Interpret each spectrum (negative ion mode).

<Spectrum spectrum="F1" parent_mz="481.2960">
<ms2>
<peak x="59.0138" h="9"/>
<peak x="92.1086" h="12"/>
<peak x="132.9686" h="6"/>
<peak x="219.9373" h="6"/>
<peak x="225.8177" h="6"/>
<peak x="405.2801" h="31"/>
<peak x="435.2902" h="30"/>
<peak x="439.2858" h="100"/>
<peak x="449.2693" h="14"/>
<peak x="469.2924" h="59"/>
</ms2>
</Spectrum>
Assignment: Losses from the precursor: CH4O to 449.2693, C2H2O to 439.2858, CH2O2 to 435.2902. Low-mass fragments fit 59.0138 C2H3O2-. Energy setting: 27.5.

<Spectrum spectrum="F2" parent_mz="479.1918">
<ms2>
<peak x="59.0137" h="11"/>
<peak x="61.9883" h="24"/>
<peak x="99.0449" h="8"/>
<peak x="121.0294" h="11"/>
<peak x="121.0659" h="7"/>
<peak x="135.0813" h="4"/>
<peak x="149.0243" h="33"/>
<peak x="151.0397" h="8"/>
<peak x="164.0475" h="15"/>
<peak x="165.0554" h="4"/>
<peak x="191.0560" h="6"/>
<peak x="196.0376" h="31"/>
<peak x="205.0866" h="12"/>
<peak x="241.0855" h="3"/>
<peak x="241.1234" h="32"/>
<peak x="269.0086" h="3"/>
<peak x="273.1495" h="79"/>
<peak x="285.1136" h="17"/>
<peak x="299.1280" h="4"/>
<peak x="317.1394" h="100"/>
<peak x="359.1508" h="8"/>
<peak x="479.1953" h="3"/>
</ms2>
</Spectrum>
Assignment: Best ion formula, uncertain: C24H31O10-. Confidence 0.87. Energy setting: 27.5.
Peak assignments: m/z 59.0137 C2H3O2- | m/z 99.0449 C5H7O2- | m/z 121.0294 C7H5O2- | m/z 121.0659 C8H9O- | m/z 135.0813 C9H11O- | m/z 149.0243 C8H5O3- | m/z 151.0397 C8H7O3- | m/z 164.0475 C9H8O3-• | m/z 191.0560 C7H11O6- | m/z 196.0376 C9H8O5-• | m/z 205.0866 C12H13O3- | m/z 241.1234 C16H17O2- | m/z 273.1495 C17H21O3- | m/z 285.1136 C17H17O4- | m/z 299.1280 C18H19O4- | m/z 317.1394 C18H21O5- | m/z 359.1508 C20H23O6- | m/z 479.1953 C24H31O10- precursor

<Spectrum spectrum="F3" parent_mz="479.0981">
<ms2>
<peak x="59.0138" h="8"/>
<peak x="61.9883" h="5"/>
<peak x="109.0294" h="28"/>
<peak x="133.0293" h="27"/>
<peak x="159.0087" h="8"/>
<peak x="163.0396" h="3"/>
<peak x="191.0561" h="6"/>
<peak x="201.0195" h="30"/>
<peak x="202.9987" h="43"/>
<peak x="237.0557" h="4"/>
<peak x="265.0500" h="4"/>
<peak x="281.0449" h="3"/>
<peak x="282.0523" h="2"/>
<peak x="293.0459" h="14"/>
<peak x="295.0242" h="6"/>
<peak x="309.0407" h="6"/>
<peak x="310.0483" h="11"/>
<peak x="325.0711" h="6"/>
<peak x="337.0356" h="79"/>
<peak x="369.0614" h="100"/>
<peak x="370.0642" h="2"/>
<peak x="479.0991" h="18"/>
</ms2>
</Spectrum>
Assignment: C25H19O10-; most likely C25H20O10 as [M-H]-. No structure assigned. Confidence 0.85. Energy setting: 27.5.
Peak assignments: m/z 59.0138 C2H3O2- | m/z 109.0294 C6H5O2- | m/z 133.0293 C8H5O2- | m/z 293.0459 C17H9O5- | m/z 309.0407 C17H9O6- | m/z 310.0483 C17H10O6-• | m/z 325.0711 C18H13O6- | m/z 369.0614 C19H13O8- | m/z 479.0991 C25H19O10- precursor

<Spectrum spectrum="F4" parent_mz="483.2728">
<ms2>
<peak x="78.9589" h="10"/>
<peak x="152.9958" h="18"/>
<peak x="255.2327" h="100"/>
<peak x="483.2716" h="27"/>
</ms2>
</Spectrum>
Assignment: A weak lead: LPG 16:0, C22H45O9P, [M-H]-. Confidence 0.64. Energy setting: 27.5.
Peak assignments: m/z 78.9589 O3P- | m/z 152.9958 C3H6O5P- | m/z 255.2327 C16H31O2- | m/z 483.2716 C22H44O9P- precursor

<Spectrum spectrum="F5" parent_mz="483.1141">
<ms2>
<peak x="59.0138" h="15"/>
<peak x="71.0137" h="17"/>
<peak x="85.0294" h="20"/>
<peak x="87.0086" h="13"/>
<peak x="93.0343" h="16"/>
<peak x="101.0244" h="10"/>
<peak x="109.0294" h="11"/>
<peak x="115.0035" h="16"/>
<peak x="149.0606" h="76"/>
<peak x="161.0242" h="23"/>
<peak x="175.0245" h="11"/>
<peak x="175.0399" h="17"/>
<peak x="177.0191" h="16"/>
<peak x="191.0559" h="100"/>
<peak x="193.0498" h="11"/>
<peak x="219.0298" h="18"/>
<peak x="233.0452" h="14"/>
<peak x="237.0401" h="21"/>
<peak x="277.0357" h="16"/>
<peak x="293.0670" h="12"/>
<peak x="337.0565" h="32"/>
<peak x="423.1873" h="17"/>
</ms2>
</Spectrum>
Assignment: Best ion formula, uncertain: C21H23O13-. Confidence 0.75. Energy setting: 27.5.
Peak assignments: m/z 59.0138 C2H3O2- | m/z 71.0137 C3H3O2- | m/z 85.0294 C4H5O2- | m/z 87.0086 C3H3O3- | m/z 93.0343 C6H5O- | m/z 101.0244 C4H5O3- | m/z 109.0294 C6H5O2- | m/z 115.0035 C4H3O4- | m/z 149.0606 C9H9O2- | m/z 161.0242 C9H5O3- | m/z 175.0245 C6H7O6- | m/z 175.0399 C10H7O3- | m/z 177.0191 C9H5O4- | m/z 191.0559 C7H11O6- | m/z 193.0498 C10H9O4- | m/z 219.0298 C11H7O5- | m/z 233.0452 C12H9O5- | m/z 237.0401 C11H9O6- | m/z 277.0357 C13H9O7- | m/z 293.0670 C14H13O7- | m/z 337.0565 C15H13O9-

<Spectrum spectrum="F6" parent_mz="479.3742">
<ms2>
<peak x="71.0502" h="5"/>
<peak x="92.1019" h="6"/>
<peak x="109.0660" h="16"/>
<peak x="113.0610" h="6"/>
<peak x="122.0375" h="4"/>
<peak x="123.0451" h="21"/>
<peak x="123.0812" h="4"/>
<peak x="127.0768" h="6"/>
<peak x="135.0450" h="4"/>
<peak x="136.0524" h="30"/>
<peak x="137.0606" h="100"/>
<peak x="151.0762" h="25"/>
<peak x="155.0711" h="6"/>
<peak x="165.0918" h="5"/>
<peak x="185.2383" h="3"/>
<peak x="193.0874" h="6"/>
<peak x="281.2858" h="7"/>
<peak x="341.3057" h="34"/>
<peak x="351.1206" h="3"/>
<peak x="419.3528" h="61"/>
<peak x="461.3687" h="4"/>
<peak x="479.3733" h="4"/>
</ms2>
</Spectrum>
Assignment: Best ion formula, uncertain: C29H51O5-. Confidence 0.81. Energy setting: 27.5.
Peak assignments: m/z 71.0502 C4H7O- | m/z 109.0660 C7H9O- | m/z 113.0610 C6H9O2- | m/z 123.0451 C7H7O2- | m/z 127.0768 C7H11O2- | m/z 136.0524 C8H8O2-• | m/z 137.0606 C8H9O2- | m/z 151.0762 C9H11O2- | m/z 155.0711 C8H11O3- | m/z 165.0918 C10H13O2- | m/z 193.0874 C11H13O3- | m/z 341.3057 C21H41O3- | m/z 419.3528 C27H47O3- loss of C2H4O2 | m/z 479.3733 C29H51O5- precursor

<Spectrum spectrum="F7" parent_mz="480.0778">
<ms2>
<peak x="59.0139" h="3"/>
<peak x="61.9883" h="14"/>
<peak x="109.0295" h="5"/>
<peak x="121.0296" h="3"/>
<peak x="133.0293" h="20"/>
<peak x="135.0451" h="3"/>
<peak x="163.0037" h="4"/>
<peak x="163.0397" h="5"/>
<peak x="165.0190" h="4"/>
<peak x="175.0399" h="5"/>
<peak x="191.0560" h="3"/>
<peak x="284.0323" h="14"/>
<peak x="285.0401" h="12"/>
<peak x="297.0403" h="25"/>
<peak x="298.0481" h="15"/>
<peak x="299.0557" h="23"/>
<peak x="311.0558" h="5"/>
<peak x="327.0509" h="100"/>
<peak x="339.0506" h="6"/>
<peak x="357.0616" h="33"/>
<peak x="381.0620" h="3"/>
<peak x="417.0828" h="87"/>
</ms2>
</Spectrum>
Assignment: Formula candidates: C20H18NO13- 0.87; C21H22NO8S2- 0.12. Under C20H18NO13-: assigned ions: 357.0616 C18H13O8-, 339.0506 C18H11O7-, 327.0509 C17H11O7-, 311.0558 C17H11O6-, 299.0557 C16H11O6-, 297.0403 C16H9O6-, 285.0401 C15H9O6-, 175.0399 C10H7O3-, 163.0397 C9H7O3-, 133.0293 C8H5O2-, 109.0295 C6H5O2-. Energy setting: 27.5.

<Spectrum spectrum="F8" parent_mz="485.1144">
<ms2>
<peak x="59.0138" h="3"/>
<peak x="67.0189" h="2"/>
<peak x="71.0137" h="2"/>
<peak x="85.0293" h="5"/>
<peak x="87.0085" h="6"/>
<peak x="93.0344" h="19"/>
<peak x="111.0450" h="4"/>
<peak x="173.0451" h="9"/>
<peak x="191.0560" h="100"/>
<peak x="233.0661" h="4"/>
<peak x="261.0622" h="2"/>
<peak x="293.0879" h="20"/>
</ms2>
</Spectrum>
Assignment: Formula candidates: C17H25O16- 0.76; C18H29O11S2- 0.20. Under C17H25O16-: fragment formulas: 293.0879 C11H17O9-, 233.0661 C9H13O7-, 191.0560 C7H11O6-, 173.0451 C7H9O5-, 93.0344 C6H5O-, 87.0085 C3H3O3-, 85.0293 C4H5O2-. Energy setting: 27.5.

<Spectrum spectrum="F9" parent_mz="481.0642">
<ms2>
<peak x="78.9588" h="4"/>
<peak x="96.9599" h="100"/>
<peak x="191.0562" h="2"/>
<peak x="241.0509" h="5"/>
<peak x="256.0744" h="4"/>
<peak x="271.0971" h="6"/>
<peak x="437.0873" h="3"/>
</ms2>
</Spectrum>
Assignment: Reads as inorganic or metal-containing ion. Confidence 0.80. Energy setting: 27.5.

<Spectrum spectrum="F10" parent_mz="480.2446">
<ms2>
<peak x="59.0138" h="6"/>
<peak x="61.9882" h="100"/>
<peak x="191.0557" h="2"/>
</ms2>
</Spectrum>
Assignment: Low-mass fragments fit 59.0138 C2H3O2-. Formula candidates: C21H38NO11- 0.89. Energy setting: 27.5.

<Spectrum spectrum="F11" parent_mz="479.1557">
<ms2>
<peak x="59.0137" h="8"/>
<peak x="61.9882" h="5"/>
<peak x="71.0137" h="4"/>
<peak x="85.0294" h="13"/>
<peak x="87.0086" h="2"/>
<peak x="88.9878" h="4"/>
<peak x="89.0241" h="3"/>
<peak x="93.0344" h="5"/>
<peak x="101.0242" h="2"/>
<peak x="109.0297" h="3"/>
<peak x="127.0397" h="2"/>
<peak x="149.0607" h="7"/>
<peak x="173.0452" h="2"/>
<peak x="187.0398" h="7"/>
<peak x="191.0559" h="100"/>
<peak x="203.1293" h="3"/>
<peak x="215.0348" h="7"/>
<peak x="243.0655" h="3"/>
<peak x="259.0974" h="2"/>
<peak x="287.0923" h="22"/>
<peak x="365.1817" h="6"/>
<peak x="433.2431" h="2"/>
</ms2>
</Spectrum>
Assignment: Reads as metal adduct ion. Confidence 0.53. Energy setting: 27.5.

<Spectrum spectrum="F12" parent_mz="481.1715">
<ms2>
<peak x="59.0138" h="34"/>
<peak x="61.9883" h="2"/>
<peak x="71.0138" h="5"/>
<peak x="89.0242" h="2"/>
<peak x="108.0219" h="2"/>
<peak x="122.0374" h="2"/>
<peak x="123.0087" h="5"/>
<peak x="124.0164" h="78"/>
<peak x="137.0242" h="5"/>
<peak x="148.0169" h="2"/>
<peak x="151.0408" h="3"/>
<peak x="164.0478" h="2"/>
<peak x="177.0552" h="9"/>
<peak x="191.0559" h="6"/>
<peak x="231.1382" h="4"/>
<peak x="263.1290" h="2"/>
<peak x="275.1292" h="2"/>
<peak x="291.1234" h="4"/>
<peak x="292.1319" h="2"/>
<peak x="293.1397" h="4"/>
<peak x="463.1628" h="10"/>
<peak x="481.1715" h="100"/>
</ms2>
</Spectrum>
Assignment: Low-mass fragments fit 71.0138 C3H3O2-, 59.0138 C2H3O2-. Formula candidates: C24H25N4O7- 0.49. Energy setting: 27.5.

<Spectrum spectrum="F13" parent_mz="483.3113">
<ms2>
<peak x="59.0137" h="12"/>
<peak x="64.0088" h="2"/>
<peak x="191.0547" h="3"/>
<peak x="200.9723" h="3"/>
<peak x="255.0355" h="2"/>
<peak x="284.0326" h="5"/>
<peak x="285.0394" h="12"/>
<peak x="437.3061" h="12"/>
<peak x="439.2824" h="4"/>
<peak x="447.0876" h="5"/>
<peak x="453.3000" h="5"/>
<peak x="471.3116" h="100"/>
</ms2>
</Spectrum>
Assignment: Best ion formula, uncertain: C30H43O5-. Confidence 0.53. Energy setting: 27.5.
Peak assignments: m/z 59.0137 C2H3O2- | m/z 437.3061 C29H41O3- loss of CH2O2 | m/z 453.3000 C29H41O4- loss of CH2O

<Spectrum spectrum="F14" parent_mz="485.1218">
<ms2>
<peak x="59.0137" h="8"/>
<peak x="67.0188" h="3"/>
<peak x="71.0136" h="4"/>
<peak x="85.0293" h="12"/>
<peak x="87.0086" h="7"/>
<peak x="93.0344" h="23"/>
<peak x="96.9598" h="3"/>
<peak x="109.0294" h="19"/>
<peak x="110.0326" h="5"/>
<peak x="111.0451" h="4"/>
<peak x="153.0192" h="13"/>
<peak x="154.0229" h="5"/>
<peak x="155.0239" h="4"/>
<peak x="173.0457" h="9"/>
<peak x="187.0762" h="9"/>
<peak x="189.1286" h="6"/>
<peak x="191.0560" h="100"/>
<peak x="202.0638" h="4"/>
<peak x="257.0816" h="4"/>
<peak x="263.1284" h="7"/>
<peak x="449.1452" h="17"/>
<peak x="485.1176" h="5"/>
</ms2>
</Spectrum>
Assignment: Best ion formula, uncertain: C22H26ClO10-. Confidence 0.63. Energy setting: 27.5.
Peak assignments: m/z 59.0137 C2H3O2- | m/z 85.0293 C4H5O2- | m/z 87.0086 C3H3O3- | m/z 93.0344 C6H5O- | m/z 109.0294 C6H5O2- | m/z 153.0192 C7H5O4- | m/z 173.0457 C7H9O5- | m/z 187.0762 C12H11O2- | m/z 189.1286 C13H17O- | m/z 191.0560 C7H11O6- | m/z 257.0816 C15H13O4- | m/z 263.1284 C15H19O4- | m/z 449.1452 C22H25O10- loss of HCl | m/z 485.1176 C22H26ClO10- precursor

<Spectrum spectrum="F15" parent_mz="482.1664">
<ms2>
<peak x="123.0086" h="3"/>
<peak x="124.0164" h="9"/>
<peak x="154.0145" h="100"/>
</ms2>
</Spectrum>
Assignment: Low-mass fragments fit 154.0145 C6H4NO4-. Formula candidates: C22H28NO11- 0.90. Top candidate: [M-H]- of C22H29NO11. Energy setting: 27.5.

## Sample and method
Species named by the depositors: Nerium oleander
Instrument: Q Exactive
Project: Reference metabolome of Nerium oleander, several tissues, redundant spectra removed
